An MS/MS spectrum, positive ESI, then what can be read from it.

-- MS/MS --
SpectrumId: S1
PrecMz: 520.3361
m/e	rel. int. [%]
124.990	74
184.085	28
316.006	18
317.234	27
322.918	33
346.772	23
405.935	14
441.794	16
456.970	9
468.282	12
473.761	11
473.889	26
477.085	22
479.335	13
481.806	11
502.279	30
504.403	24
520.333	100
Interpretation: Ion formula probably C26H51NO7P+. A better scan would help confirm this. Much of the strong signal is not assigned to this ion. Elutes at 540 s.

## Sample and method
Source: Homo sapiens
Acquired on: micrOTOF-Q II
Study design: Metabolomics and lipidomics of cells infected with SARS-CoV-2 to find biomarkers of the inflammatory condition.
Method: HPLC-MS, micrOTOF-Q II
Dataset: Study on the metabolomics and lipidomics approach of cells infected by SARS-CoV-2 virus (Brazil)
Keywords: mass spectrometry, metabolomics, lipidomics, SARS-CoV-2
